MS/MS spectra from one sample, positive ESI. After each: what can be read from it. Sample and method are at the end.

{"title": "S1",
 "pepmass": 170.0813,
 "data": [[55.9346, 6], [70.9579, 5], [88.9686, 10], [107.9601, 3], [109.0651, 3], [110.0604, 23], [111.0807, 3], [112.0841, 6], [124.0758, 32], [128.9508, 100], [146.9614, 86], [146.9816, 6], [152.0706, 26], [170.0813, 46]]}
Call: The ion is C8H12NO3+. Much of the strong signal is not assigned to this ion. It comes off at 2.6 min.

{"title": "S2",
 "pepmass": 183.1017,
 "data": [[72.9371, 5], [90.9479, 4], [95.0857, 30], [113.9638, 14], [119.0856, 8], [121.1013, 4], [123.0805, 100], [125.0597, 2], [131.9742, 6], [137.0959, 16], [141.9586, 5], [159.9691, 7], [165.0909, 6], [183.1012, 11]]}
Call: Likely formula C10H14O3 ([M+H]+, ion C10H15O3+). (p = 0.86). It comes off at 2.9 min.
Assigned peaks: 95.0857 C7H11+ (loss of C3H4O3) | 119.0856 C9H11+ (loss of CH2O2 + H2O) | 123.0805 C8H11O+ (loss of C2H4O2) | 137.0959 C9H13O+ (loss of CH2O2) | 165.0909 C10H13O2+ (loss of H2O) | 183.1012 C10H15O3+ (precursor)

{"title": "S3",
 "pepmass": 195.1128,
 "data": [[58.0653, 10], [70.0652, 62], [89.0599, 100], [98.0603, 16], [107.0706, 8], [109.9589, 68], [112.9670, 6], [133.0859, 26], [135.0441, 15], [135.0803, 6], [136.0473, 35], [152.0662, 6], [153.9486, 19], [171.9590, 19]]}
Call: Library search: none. Formula: undetermined. Fragments with one fitting formula: 98.0603 C5H8NO+, 89.0599 C4H9O2+, 70.0652 C4H8N+, 58.0653 C3H8N+. Commonly read as 89.0599 (polyethylene glycol unit), 70.0652 (proline immonium), though other structures fit. It comes off at 2.6 min.

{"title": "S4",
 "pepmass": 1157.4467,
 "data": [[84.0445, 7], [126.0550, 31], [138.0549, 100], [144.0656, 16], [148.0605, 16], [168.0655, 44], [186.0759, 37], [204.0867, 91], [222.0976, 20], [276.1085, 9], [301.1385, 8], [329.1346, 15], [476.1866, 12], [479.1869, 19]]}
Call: Likely formula C22H37N3O14 ([2M+Na]+, ion C44H74N6NaO28+). Another ion of the same compound would help confirm this. (p = 0.71). It comes off at 2.7 min.
Assigned peaks: 84.0445 C4H6NO+ | 126.0550 C6H8NO2+ | 138.0549 C7H8NO2+ | 144.0656 C6H10NO3+ | 168.0655 C8H10NO3+ | 222.0976 C8H16NO6+

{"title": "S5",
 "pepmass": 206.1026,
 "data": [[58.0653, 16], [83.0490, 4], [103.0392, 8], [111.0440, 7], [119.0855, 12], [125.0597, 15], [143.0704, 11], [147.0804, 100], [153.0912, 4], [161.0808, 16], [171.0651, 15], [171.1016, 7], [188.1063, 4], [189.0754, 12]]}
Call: Likely formula C8H12O5 ([M+NH4]+, ion C8H16NO5+). It comes off at 2.8 min.

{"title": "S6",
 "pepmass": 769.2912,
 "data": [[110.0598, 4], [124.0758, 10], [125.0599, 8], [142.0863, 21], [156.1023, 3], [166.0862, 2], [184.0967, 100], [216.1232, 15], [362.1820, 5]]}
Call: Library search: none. Formula: undetermined. Fragments with one fitting formula: 142.0863 C7H12NO2+, 125.0599 C7H9O2+, 124.0758 C7H10NO+. It comes off at 2.6 min.

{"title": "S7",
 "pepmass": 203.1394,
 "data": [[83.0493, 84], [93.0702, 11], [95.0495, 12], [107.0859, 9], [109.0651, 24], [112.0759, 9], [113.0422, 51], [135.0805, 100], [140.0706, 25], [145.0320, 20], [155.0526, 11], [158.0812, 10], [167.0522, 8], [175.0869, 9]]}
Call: Tentative composition C9H19N2O3+. It comes off at 2.8 min.

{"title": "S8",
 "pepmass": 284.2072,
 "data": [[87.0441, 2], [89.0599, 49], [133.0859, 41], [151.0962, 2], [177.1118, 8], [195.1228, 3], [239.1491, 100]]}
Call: Tentatively 3,6,9,12,15-Pentaoxaheptadecan-1-ol, CCOCCOCCOCCOCCOCCO (C12H26O6, [M+NH4]+). Likely class: Organooxygen compounds. (p = 0.54). It comes off at 2.6 min.
Possible structures for C12H26O6 [M+NH4]+ (probability): 3,6,9,12,15-Pentaoxaheptadecan-1-ol, CCOCCOCCOCCOCCOCCO (0.54) | something else (0.46)
Assigned peaks: 89.0599 C4H9O2+ | 133.0859 C6H13O3+ | 239.1491 C10H23O6+ (loss of C2H7N)

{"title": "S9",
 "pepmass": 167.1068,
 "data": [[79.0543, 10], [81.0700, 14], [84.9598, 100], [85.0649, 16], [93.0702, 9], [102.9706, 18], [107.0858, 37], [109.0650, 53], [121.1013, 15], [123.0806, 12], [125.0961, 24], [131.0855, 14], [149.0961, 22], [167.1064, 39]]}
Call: Likely formula C10H14O2 ([M+H]+, ion C10H15O2+). (p = 0.83). It comes off at 2.9 min.
Assigned peaks: 79.0543 C6H7+ (loss of C4H8O2) | 81.0700 C6H9+ (loss of C4H6O2) | 85.0649 C5H9O+ (loss of C5H6O) | 93.0702 C7H9+ (loss of C3H6O2) | 107.0858 C8H11+ (loss of C2H4O2) | 109.0650 C7H9O+ (loss of C3H6O) | 121.1013 C9H13+ (loss of CH2O2) | 123.0806 C8H11O+ (loss of C2H4O) | 125.0961 C8H13O+ (loss of C2H2O) | 131.0855 C10H11+ (loss of 2 H2O) | 149.0961 C10H13O+ (loss of H2O) | 167.1064 C10H15O2+ (precursor)

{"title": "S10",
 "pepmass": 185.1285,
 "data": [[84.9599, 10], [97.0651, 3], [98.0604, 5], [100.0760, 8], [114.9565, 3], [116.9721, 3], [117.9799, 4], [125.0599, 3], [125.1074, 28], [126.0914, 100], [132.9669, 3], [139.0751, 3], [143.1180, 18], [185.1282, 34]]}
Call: Tentatively N-[3-(2-oxopyrrolidin-1-yl)propyl]acetamide, CC(=O)NCCCN1CCCC1=O (C9H16N2O2, [M+H]+). (p = 0.64). It comes off at 2.6 min.
Possible structures for C9H16N2O2 [M+H]+ (probability): N-[3-(2-oxopyrrolidin-1-yl)propyl]acetamide, CC(=O)NCCCN1CCCC1=O (0.64) | something else (0.36)
Assigned peaks: 98.0604 C5H8NO+ (loss of C4H9NO) | 100.0760 C5H10NO+ (loss of C4H7NO) | 125.1074 C7H13N2+ (loss of C2H4O2) | 126.0914 C7H12NO+ (loss of C2H5NO) | 143.1180 C7H15N2O+ (loss of C2H2O) | 185.1282 C9H17N2O2+ (precursor)

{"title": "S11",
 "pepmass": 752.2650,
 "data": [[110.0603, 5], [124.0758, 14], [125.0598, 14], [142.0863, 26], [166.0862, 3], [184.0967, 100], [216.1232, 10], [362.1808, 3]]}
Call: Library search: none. Ranked ion formulas (unconfirmed): C28H50NO20S+ (100% of fragment height); C24H50NO25+ (100% of fragment height). Fragments with one fitting formula: 142.0863 C7H12NO2+, 125.0598 C7H9O2+, 124.0758 C7H10NO+, 110.0603 C6H8NO+. It comes off at 2.6 min.

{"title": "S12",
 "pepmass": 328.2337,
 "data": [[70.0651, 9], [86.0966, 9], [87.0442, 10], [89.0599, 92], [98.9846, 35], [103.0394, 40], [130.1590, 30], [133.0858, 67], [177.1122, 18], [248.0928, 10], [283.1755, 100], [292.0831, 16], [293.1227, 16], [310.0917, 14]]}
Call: Tentative composition C14H34NO7+. A better scan would help confirm this. (p = 0.79). It comes off at 2.9 min.
Assigned peaks: 87.0442 C4H7O2+ | 89.0599 C4H9O2+ | 103.0394 C4H7O3+ | 133.0858 C6H13O3+ | 177.1122 C8H17O4+ | 283.1755 C12H27O7+ (loss of C2H7N)

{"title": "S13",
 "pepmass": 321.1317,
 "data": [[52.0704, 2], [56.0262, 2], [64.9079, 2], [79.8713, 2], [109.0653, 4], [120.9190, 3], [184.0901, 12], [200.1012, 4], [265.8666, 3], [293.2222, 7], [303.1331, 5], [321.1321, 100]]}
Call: The ion is C12H26KO7+. Another ion of the same compound would help confirm this. It comes off at 2.9 min.

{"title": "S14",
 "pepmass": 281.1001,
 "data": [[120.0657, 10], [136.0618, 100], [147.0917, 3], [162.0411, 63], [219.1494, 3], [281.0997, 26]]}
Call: Tentatively 3-hydroxy-2-(7H-purin-6-ylcarbamoylamino)butanoic acid, CC(O)C(NC(=O)Nc1ncnc2nc[nH]c12)C(=O)O (C10H12N6O4, [M+H]+). (p = 0.66). It comes off at 2.7 min.
Possible structures for C10H12N6O4 [M+H]+ (probability): 3-hydroxy-2-(7H-purin-6-ylcarbamoylamino)butanoic acid, CC(O)C(NC(=O)Nc1ncnc2nc[nH]c12)C(=O)O (0.66) | something else (0.34)
Assigned peaks: 120.0657 C4H10NO3+ | 136.0618 C5H6N5+ | 162.0411 C6H4N5O+ | 281.0997 C10H13N6O4+ (precursor)

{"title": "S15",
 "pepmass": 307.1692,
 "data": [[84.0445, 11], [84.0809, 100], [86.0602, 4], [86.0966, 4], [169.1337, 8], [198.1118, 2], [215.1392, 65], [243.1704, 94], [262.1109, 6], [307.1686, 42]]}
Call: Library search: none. Ranked ion formulas (unconfirmed): C13H27N2O4S+ (100% of fragment height). The first would be C13H26N2O4S as [M+H]+. If C13H27N2O4S+: peaks explained: 262.1109 C11H20NO4S+, 243.1704 C12H23N2O3+, 215.1392 C10H19N2O3+, 169.1337 C9H17N2O+, 86.0966 C5H12N+, 84.0809 C5H10N+, 84.0445 C4H6NO+. It comes off at 2.6 min.

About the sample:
Study organism: Cyanobacteria
Instrument: Q Exactive
Preparation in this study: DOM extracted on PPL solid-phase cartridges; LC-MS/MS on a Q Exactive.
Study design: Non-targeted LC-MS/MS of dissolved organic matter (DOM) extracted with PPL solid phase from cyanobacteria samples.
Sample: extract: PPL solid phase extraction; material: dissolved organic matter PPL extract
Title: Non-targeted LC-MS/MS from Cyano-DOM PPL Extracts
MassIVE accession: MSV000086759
